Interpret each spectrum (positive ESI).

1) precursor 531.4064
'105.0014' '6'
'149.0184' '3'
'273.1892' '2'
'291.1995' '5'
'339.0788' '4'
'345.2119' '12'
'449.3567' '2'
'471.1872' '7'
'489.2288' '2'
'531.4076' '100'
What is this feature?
Tentative composition C33H55O5+. The call may need more than this one scan. Retention time: 14.4 min.

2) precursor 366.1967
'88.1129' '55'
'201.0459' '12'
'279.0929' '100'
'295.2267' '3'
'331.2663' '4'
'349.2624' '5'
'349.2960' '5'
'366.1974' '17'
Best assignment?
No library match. Ranked ion formulas (unconfirmed): C25H24N3+ 0.68. Assuming C25H24N3+: assigned ions: 279.0929 C20H11N2+, 88.1129 C5H14N+. Retention time: 15.3 min.

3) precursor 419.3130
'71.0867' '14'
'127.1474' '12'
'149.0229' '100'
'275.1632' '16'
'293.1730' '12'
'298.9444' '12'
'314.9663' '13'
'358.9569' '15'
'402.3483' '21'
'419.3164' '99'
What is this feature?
[M+H]+ of C26H42O4; a weak lead is Diisononyl phthalate, CC(C)CCCCCCOC(=O)c1ccccc1C(=O)OCCCCCCC(C)C or something close to it. This scan alone may not settle the call. Confidence 0.69. Retention time: 15.7 min.
Ranked candidates for C26H42O4 [M+H]+: Diisononyl phthalate, CC(C)CCCCCCOC(=O)c1ccccc1C(=O)OCCCCCCC(C)C: 0.69 | Bis(3,5,5-trimethylhexyl) phthalate, CC(CCOC(=O)c1ccccc1C(=O)OCCC(C)CC(C)(C)C)CC(C)(C)C: 0.07 | not listed: 0.24
Assigned peaks: 149.0229 C8H5O3+ | 275.1632 C17H23O3+ | 419.3164 C26H43O4+ precursor

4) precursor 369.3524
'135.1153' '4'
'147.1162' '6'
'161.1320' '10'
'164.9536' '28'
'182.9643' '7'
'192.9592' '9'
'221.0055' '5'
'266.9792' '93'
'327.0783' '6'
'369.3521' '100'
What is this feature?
Tentative composition C27H45+. The call may need more than this one scan. Retention time: 16.0 min.

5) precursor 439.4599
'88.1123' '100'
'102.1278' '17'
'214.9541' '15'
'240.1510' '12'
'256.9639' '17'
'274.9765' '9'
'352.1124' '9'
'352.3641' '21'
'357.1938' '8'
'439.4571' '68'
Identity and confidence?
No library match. Formula: undetermined. Low-mass fragments fit 102.1278 C6H16N+, 88.1123 C5H14N+. Retention time: 17.0 min.

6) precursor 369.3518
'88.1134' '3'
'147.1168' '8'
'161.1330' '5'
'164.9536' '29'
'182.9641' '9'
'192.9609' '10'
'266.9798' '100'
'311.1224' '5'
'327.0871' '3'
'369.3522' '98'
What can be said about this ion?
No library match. Formula: undetermined. Low-mass fragments fit 161.1330 C12H17+, 147.1168 C11H15+. Retention time: 17.1 min.

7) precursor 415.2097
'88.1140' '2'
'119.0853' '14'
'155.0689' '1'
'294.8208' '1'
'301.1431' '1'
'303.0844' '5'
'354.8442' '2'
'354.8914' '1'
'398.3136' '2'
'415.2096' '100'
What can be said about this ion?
Tentative composition C22H32NaO6+. Confidence 0.66. Retention time: 17.9 min.
Assigned peaks: 119.0853 C9H11+ | 155.0689 C6H12NaO3+ | 303.0844 C14H16NaO6+ | 415.2096 C22H32NaO6+ precursor

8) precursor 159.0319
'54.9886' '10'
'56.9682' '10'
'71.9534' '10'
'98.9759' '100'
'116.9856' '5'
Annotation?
Reads as inorganic or metal-containing ion. Confidence 0.80. Retention time: 18.0 min.

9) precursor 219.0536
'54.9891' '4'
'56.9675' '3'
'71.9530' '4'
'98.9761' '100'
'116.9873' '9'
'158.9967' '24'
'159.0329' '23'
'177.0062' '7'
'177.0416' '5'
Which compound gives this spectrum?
Reads as metal adduct ion. Confidence 0.60. Retention time: 18.0 min.

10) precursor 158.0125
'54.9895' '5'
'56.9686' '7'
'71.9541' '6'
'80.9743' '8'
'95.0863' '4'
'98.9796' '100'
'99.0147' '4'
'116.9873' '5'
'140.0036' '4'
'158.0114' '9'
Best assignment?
Reads as inorganic or metal-containing ion. Confidence 0.80. Retention time: 18.1 min.

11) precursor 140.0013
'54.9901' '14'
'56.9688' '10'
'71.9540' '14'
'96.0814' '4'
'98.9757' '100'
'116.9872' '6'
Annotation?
Reads as inorganic or metal-containing ion. Confidence 0.80. Retention time: 18.1 min.

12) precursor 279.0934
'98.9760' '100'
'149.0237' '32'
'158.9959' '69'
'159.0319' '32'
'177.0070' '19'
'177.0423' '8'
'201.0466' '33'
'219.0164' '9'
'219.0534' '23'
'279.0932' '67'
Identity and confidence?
The ion is C18H16OP+. Much of the strong signal is not assigned to this ion. Retention time: 18.2 min.

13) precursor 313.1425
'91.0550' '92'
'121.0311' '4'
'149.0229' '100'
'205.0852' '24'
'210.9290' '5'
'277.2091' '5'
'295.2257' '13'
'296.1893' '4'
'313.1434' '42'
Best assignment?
Likely Benzyl butyl phthalate, CCCCOC(=O)c1ccccc1C(=O)OCc1ccccc1 or a close isomer (C19H20O4, [M+H]+). Confidence 0.81. Retention time: 18.3 min.
Ranked candidates for C19H20O4 [M+H]+: Benzyl butyl phthalate, CCCCOC(=O)c1ccccc1C(=O)OCc1ccccc1: 0.45 | not listed: 0.55
Assigned peaks: 91.0550 C7H7+ | 149.0229 C8H5O3+ | 205.0852 C12H13O3+ | 313.1434 C19H21O4+ precursor

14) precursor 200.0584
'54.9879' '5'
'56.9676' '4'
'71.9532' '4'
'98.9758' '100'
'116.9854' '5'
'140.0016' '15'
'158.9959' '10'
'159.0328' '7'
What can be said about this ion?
Reads as calcium adduct ion (CaC7H14NO3+). Confidence 0.58. Retention time: 18.4 min.

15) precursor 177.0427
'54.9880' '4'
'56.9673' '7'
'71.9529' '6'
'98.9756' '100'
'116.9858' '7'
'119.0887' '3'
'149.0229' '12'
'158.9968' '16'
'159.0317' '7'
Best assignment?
Reads as metal adduct ion. Confidence 0.84. Retention time: 18.5 min.

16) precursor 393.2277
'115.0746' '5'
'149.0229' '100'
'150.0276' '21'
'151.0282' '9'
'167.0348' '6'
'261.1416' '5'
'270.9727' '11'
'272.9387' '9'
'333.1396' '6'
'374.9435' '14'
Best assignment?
Likely formula C22H32O6 ([M+H]+, ion C22H33O6+). Confidence 0.88. Retention time: 18.6 min.
Assigned peaks: 115.0746 C6H11O2+ | 149.0229 C8H5O3+ | 167.0348 C8H7O4+

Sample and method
Source: Rattus norvegicus
Study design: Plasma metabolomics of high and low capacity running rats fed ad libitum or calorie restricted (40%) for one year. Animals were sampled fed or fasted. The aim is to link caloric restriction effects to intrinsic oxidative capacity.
This injection: feeding state: Fed; time: 52 weeks of diet; method: reversed phase LC-QTOF; treatment: caloric restriction 40%; genotype: high capacity runner; material: plasma
Project: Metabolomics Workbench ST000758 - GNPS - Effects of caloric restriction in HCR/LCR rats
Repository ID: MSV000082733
